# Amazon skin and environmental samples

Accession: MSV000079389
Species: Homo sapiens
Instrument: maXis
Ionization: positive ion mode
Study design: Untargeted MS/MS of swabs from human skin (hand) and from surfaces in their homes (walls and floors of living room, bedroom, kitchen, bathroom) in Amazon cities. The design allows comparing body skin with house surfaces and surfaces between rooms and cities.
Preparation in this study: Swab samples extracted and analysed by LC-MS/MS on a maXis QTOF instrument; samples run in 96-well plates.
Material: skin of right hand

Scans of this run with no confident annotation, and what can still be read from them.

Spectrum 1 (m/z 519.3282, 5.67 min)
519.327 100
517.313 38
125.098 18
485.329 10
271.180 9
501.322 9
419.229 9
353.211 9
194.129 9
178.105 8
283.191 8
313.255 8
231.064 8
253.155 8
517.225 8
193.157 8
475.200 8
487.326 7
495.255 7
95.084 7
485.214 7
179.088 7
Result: Ion formula probably C26H49NO7P+. The selected precursor is its M+1 isotope peak.

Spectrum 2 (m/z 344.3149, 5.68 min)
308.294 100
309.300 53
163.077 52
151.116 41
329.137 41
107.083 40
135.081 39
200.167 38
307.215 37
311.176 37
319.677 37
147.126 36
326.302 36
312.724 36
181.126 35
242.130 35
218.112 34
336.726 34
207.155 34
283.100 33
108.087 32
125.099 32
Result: Ion formula probably C20H42NO3+. Some main peaks are unassigned, so the spectrum may be mixed.

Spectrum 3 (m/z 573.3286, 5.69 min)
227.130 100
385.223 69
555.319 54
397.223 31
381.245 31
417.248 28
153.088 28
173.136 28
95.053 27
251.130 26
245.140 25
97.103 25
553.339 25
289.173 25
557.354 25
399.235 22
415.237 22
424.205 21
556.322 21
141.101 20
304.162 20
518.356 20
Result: Losses from the precursor: H2O to 555.319.

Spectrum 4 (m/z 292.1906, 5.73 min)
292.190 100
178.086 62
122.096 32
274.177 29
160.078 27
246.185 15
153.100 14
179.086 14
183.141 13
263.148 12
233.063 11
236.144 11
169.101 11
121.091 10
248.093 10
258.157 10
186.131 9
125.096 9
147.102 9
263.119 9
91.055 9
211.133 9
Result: C17H26NO3+; most likely C17H25NO3 as [M+H]+. No structure assigned.

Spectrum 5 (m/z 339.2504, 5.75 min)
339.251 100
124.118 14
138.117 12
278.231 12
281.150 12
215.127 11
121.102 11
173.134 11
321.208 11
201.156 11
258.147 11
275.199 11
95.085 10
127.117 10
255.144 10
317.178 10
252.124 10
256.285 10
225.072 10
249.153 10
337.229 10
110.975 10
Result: Ion formula probably C18H36NaO4+. A better scan would help confirm this.

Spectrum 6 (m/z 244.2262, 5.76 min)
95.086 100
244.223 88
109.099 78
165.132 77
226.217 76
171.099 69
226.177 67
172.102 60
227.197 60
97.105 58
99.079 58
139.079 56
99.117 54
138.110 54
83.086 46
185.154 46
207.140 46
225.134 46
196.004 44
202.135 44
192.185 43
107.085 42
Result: Losses from the precursor: C3H9N to 185.154. By mass alone: 99.117 C7H15+, 83.086 C6H11+.

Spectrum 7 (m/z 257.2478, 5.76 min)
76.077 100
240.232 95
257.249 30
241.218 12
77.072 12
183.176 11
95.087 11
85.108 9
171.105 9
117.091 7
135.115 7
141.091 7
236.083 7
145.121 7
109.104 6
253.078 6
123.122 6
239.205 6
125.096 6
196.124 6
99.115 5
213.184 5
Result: C16H33O2+; most likely C16H32O2 as [M+H]+. No structure assigned. Some main peaks are unassigned, so the spectrum may be mixed.

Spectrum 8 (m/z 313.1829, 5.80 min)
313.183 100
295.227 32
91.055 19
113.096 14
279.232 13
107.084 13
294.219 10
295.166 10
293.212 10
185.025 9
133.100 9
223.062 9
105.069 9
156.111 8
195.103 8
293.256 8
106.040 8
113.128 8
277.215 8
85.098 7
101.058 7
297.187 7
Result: No annotation.

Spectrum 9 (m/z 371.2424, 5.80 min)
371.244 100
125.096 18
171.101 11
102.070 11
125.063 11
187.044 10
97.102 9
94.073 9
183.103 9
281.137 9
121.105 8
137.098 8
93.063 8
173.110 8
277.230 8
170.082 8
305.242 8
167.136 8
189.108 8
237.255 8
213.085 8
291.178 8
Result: Ion formula probably C20H35O6+. A better scan would help confirm this.

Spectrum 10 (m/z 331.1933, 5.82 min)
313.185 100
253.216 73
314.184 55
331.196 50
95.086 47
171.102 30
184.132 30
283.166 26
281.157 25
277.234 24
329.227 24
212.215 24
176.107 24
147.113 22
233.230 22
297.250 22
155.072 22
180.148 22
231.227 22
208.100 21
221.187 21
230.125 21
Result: Ion formula probably C20H27O4+. A better scan would help confirm this. Some main peaks are unassigned, so the spectrum may be mixed.

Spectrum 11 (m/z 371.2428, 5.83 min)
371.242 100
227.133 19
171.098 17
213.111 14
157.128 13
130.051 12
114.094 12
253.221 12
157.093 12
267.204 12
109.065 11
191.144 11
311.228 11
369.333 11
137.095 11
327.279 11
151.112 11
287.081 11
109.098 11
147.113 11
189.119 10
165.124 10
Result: Ion formula probably C20H35O6+. A better scan would help confirm this. Some main peaks are unassigned, so the spectrum may be mixed.

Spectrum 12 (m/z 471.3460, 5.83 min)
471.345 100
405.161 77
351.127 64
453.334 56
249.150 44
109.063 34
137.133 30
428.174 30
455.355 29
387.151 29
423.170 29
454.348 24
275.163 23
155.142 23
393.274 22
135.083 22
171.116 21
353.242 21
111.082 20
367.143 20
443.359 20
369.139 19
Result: Ion formula probably C30H47O4+. Some main peaks are unassigned, so the spectrum may be mixed.

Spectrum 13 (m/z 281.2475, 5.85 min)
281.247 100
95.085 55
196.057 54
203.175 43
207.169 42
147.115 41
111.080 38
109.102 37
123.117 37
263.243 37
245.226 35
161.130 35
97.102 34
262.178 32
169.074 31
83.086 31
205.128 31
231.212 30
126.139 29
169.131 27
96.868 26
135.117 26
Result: The ion is C18H33O2+. Some main peaks are unassigned, so the spectrum may be mixed.

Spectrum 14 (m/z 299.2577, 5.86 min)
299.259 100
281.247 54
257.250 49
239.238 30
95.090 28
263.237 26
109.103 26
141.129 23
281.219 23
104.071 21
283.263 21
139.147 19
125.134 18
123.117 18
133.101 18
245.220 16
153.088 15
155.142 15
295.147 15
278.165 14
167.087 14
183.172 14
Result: The ion is C18H35O3+. Some main peaks are unassigned, so the spectrum may be mixed.

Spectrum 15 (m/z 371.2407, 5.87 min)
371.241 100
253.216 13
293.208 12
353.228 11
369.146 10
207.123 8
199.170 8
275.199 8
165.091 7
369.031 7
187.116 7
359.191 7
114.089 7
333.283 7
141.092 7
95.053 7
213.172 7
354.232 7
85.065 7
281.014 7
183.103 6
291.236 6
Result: Ion formula probably C20H35O6+. A better scan would help confirm this.

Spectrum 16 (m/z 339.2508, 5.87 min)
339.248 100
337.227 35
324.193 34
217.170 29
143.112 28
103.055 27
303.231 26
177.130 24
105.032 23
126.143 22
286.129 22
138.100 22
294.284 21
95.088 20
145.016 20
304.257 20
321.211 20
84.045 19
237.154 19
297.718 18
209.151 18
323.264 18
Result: Ion formula probably C18H36NaO4+. A better scan would help confirm this. Some main peaks are unassigned, so the spectrum may be mixed.

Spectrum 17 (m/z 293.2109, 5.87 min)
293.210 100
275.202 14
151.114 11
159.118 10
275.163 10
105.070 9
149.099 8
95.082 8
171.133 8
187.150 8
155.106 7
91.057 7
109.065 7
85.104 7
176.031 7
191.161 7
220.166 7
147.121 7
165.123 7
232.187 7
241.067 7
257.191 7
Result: Ion formula probably C18H29O3+.

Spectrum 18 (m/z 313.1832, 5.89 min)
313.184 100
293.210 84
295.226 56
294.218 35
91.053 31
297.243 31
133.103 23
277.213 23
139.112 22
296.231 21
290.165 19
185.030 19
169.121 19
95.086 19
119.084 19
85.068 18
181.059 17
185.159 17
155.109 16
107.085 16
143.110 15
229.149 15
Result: By mass alone: 107.085 C8H11+, 95.086 C7H11+.

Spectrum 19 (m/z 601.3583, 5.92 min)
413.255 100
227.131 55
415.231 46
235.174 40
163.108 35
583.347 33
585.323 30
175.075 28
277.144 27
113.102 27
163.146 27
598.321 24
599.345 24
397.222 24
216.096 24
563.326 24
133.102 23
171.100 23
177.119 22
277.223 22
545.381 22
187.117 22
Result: Losses from the precursor: H2O to 583.347. By mass alone: 163.108 C6H15N2O3+.

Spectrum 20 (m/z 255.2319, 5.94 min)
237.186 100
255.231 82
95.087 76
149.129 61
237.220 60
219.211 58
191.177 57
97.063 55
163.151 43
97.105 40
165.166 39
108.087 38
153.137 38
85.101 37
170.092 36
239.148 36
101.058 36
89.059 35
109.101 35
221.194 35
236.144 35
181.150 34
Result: The ion is C16H31O2+. A better scan would help confirm this. Some main peaks are unassigned, so the spectrum may be mixed.

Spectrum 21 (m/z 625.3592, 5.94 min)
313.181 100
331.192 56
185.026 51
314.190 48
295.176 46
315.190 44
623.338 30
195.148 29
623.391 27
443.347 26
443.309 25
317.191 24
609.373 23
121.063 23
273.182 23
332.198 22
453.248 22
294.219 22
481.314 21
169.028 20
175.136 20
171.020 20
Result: Ion formula probably C33H53O11+.

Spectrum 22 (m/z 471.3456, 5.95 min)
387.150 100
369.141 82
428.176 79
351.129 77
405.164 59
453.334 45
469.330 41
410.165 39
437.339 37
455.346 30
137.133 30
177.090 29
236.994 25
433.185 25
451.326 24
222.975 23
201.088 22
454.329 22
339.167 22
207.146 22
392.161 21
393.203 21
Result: Ion formula probably C30H47O4+. A better scan would help confirm this. Some main peaks are unassigned, so the spectrum may be mixed.
